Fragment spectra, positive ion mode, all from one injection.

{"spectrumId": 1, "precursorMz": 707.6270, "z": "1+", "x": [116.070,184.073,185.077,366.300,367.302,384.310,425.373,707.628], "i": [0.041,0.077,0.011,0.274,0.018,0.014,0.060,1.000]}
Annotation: Candidate ion formulas, none certain: C43H83N2O5+ 0.74. Assuming C43H83N2O5+: main product ions: 425.373 C25H49N2O3+, 384.310 C22H42NO4+, 366.300 C22H40NO3+, 116.070 C5H10NO2+. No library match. Retention time: 1191 s.

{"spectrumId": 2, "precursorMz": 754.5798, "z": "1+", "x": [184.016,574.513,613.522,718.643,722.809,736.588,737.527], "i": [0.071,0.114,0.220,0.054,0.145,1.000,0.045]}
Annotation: Ion formula probably C43H80NO9+. Another ion of the same compound would help confirm this. Some main peaks are unassigned, so the spectrum may be mixed. Retention time: 1193 s.

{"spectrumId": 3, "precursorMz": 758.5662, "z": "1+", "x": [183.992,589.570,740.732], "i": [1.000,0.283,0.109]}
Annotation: Probably PC 34:2, C42H80NO8P, as [M+H]+. Retention time: 1194 s.
Annotated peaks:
- m/z 183.992 C7H5O4P+•

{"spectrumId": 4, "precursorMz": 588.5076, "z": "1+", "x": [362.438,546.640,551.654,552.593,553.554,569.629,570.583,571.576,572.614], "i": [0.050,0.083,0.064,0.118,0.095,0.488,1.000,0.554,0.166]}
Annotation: Likely inorganic or metal-containing ion. Retention time: 1196 s.

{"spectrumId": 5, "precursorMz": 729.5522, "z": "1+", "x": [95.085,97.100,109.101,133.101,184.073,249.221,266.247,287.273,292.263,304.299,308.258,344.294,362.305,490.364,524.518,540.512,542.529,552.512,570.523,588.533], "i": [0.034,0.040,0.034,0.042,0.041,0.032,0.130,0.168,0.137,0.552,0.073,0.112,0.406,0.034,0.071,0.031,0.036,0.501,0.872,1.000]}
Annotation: A weak lead: PE-Cer 38:3;O3, C40H77N2O7P, [M+H]+. Retention time: 1202 s.
Annotated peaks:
- m/z 133.101 C10H13+
- m/z 184.073 C5H15NO4P+
- m/z 266.247 C17H32NO+
- m/z 287.273 C21H35+
- m/z 292.263 C19H34NO+
- m/z 304.299 C21H38N+
- m/z 308.258 C19H34NO2+
- m/z 344.294 C23H38NO+
- m/z 362.305 C23H40NO2+
- m/z 524.518 C37H66N+
- m/z 552.512 C38H66NO+
- m/z 570.523 C38H68NO2+
- m/z 588.533 C38H70NO3+

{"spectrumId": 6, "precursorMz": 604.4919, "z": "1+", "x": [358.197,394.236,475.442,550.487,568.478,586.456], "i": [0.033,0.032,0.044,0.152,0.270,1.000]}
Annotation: Composition C37H66NO5+; not identified further. Likely class: Prenol lipids. A better scan would help confirm this. Retention time: 1203 s.
Annotated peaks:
- m/z 586.456 C37H62O5+•

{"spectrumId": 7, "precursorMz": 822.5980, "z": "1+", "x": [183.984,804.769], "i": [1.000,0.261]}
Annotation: Ion formula probably C47H85NO8P+. A better scan would help confirm this. Some main peaks are unassigned, so the spectrum may be mixed. Retention time: 1205 s.

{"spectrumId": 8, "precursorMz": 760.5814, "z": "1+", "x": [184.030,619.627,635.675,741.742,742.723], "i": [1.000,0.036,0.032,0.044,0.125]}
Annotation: Probably PC 34:1, C42H82NO8P, as [M+H]+. Retention time: 1206 s.

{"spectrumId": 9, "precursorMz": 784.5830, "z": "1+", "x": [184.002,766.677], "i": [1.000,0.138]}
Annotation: Ion C44H83NO8P+, likely [M+H]+ of C44H82NO8P; structure open. Likely class: Glycerophospholipids. Retention time: 1209 s.

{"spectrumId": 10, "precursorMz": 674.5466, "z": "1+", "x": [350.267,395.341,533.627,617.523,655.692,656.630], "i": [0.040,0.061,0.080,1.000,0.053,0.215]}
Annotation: Likely inorganic or metal-containing ion. Retention time: 1213 s.

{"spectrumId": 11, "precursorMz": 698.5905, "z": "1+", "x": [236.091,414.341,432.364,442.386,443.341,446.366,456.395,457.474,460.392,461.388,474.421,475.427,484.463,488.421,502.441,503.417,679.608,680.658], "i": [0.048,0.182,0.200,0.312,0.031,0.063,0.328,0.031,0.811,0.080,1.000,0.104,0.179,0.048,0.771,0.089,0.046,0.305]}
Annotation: Composition C41H80NO7+; not identified further. A better scan would help confirm this. Some main peaks are unassigned, so the spectrum may be mixed. Retention time: 1218 s.

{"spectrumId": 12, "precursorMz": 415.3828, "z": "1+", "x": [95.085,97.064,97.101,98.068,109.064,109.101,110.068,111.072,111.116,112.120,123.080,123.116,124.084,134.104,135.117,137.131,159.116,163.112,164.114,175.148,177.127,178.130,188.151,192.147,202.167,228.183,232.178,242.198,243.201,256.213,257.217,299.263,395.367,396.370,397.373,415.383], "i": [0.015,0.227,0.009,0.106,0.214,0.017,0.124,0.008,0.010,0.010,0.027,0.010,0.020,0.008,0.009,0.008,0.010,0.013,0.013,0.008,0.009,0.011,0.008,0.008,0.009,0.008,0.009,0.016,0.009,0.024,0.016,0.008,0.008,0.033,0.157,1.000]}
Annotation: Losses from the precursor: H2O to 397.373. Fragments with one fitting formula: 163.112 C11H15O+, 123.080 C8H11O+, 109.101 C8H13+, 109.064 C7H9O+, 97.064 C6H9O+, 95.085 C7H11+. No formula scored well. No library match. Retention time: 1218 s.

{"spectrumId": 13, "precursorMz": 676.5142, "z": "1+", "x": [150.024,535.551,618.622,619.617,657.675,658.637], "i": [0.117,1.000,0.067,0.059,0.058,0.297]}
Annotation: Likely inorganic or metal-containing ion. Retention time: 1220 s.

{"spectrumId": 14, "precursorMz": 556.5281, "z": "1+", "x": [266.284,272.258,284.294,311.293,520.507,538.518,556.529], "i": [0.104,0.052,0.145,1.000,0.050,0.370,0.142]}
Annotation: Ion C34H70NO4+, likely [M+H]+ of C34H69NO4; structure open. Likely class: Sphingolipids. Retention time: 1220 s.
Annotated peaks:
- m/z 266.284 C18H36N+
- m/z 272.258 C16H34NO2+
- m/z 284.294 C18H38NO+
- m/z 311.293 C20H39O2+
- m/z 520.507 C34H66NO2+ (2 H2O lost)
- m/z 538.518 C34H68NO3+ (H2O lost)
- m/z 556.529 C34H70NO4+ (precursor)

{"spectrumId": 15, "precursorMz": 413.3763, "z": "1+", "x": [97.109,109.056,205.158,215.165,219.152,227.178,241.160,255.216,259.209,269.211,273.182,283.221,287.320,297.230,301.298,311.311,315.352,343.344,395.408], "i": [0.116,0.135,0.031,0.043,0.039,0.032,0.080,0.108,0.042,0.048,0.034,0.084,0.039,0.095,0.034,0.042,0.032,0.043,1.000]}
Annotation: Composition C29H49O+; not identified further. A better scan would help confirm this. Some main peaks are unassigned, so the spectrum may be mixed. Retention time: 1222 s.

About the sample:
Source given for the study: soil microbial community
Acquired on: LTQ Orbitrap Velos Pro
Method: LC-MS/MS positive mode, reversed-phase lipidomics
Time: 20 min after wet-up
Material: arid grassland soil
Treatment: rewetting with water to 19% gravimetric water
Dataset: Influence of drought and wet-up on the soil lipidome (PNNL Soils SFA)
